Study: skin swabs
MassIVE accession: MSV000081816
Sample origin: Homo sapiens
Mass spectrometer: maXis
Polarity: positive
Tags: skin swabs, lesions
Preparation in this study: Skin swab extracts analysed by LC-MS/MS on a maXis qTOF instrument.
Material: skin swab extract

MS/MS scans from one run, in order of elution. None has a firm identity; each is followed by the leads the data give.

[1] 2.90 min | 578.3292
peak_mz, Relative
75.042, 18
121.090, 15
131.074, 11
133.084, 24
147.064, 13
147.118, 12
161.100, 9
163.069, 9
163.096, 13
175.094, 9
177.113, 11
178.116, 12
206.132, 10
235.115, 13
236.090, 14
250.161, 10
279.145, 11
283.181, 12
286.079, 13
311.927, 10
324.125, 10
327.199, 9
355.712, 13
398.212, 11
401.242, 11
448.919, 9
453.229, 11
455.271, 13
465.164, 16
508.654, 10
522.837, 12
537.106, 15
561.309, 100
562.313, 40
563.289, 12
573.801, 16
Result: Small ions: 75.042 C3H7O2+. Candidate ion formulas, none certain: C31H48NO9+ (65% of fragment height).

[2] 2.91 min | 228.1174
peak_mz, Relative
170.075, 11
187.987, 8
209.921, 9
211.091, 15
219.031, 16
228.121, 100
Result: Ion formula C9H19NNaO4+; adduct and structure open. Another ion of the same compound would help confirm this.

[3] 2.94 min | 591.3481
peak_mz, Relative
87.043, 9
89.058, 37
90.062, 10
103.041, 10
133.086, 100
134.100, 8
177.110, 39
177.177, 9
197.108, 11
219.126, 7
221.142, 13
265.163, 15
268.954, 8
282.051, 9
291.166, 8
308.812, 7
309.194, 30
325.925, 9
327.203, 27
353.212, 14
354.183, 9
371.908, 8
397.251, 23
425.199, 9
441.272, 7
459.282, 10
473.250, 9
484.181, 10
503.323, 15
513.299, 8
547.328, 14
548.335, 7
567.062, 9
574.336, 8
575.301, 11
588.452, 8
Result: Small ions: 89.058 C4H9O2+, 87.043 C4H7O2+.

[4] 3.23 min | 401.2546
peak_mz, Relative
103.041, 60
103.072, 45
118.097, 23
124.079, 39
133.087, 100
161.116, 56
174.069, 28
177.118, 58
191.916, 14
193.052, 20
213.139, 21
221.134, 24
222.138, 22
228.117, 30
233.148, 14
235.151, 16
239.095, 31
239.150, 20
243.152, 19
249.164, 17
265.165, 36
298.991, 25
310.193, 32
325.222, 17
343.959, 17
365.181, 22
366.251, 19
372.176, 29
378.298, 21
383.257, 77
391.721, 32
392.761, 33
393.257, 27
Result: Losses from the precursor: C3H9NO2 to 310.193. Small ions: 118.097 C4H12N3O+.

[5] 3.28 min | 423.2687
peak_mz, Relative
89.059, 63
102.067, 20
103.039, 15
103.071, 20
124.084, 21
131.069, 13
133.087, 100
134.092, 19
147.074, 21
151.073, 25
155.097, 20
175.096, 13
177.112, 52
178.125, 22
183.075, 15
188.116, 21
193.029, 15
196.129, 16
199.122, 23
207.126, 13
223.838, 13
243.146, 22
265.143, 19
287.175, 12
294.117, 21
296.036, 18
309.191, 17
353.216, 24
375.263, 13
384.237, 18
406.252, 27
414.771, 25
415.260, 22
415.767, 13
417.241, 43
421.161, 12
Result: Losses from the precursor: CH4S to 375.263. Small ions: 89.059 C4H9O2+.

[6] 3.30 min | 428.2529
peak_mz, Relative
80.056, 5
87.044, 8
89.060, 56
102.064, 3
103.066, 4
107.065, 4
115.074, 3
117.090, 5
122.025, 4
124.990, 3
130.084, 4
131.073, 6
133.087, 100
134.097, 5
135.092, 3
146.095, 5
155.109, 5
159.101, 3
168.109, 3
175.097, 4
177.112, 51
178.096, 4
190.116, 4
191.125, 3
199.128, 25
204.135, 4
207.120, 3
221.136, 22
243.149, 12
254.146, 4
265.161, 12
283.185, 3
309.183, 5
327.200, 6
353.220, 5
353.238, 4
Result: Small ions: 89.060 C4H9O2+, 87.044 C4H7O2+.

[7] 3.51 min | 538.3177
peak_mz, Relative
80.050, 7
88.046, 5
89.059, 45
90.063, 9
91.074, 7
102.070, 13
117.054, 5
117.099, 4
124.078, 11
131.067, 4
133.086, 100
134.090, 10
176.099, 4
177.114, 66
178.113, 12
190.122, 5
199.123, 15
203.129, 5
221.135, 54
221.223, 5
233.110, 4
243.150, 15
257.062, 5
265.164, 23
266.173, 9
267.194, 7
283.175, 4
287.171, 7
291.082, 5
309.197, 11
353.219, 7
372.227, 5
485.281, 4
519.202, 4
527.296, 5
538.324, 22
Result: Small ions: 91.074 C4H11O2+, 89.059 C4H9O2+.

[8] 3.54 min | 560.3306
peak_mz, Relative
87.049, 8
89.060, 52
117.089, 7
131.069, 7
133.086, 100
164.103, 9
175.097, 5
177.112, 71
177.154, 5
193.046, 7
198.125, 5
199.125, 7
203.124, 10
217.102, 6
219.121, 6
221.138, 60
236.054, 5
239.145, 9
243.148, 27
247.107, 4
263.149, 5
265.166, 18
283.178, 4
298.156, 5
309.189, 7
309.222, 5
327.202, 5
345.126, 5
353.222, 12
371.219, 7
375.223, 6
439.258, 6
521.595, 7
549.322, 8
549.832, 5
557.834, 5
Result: Tentative composition C24H50NO13+. A better scan would help confirm this.
Peak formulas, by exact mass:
327.202 C14H31O8+
309.189 C14H29O7+
265.166 C12H25O6+
263.149 C12H23O6+
239.145 C17H19O+
236.054 C11H10NO5+
221.138 C10H21O5+
219.121 C10H19O5+
217.102 C17H13+
177.112 C8H17O4+
175.097 C8H15O4+
133.086 C6H13O3+
131.069 C6H11O3+
117.089 C6H13O2+
89.060 C4H9O2+

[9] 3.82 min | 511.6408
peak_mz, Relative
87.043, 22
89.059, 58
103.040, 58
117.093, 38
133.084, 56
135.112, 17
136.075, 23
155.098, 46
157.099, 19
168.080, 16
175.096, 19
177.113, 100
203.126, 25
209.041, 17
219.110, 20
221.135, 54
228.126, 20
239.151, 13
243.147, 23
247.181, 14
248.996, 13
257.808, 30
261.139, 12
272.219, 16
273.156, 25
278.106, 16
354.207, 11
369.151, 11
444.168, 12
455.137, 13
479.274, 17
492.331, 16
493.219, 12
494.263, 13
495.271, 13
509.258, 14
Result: Small ions: 117.093 C6H13O2+, 89.059 C4H9O2+, 87.043 C4H7O2+.

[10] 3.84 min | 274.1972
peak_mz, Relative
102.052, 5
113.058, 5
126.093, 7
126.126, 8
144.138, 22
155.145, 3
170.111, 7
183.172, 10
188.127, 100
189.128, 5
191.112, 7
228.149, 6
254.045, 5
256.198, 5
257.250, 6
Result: Small ions: 126.126 C8H16N+, 126.093 C7H12NO+.

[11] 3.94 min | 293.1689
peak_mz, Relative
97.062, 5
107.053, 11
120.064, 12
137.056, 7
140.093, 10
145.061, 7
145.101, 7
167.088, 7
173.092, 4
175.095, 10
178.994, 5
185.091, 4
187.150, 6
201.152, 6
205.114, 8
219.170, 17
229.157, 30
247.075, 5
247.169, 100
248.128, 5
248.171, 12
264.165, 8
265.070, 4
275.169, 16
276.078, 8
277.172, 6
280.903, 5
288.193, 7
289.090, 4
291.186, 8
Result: Losses from the precursor: C2H2O3 to 219.170. Small ions: 120.064 C4H10NO3+.

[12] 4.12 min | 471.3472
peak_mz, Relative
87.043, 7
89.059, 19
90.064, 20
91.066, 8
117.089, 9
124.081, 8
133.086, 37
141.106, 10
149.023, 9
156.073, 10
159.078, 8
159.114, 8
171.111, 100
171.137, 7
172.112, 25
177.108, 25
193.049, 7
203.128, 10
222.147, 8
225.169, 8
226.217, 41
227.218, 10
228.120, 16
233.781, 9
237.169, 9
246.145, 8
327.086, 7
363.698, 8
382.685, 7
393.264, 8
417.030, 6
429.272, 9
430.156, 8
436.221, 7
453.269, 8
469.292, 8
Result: Small ions: 89.059 C4H9O2+, 87.043 C4H7O2+.

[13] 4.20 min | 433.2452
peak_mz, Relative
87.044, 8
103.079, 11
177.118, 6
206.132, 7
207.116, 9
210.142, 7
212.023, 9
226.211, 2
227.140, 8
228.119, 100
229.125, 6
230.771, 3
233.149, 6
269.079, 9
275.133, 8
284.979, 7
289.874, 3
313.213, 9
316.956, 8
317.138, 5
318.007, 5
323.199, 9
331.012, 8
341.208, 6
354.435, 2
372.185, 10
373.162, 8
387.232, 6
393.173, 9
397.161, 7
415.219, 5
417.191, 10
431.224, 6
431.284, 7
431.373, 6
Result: Tentative composition C21H37O9+. A better scan would help confirm this. Much of the strong signal is not assigned to this ion.

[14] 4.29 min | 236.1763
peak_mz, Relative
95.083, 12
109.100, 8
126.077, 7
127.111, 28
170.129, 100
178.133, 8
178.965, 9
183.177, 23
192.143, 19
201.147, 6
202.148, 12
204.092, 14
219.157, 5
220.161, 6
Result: Candidate ion formulas, none certain: C13H22N3O+ (45% of fragment height).

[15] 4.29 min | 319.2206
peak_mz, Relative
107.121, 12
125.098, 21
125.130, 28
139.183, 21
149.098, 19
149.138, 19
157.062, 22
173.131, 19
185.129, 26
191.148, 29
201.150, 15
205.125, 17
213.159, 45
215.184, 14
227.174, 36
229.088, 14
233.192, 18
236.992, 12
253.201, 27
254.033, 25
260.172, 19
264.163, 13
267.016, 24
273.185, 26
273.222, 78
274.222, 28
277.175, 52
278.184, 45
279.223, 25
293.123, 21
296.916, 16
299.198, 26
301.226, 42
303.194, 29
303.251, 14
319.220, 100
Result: Losses from the precursor: C3H6 to 277.175. Small ions: 149.138 C5H17N4O+.

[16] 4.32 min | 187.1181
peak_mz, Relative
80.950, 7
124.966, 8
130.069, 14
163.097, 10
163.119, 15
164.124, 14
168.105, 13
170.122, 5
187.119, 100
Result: Tentative composition C10H16N2Na+. Another ion of the same compound would help confirm this.
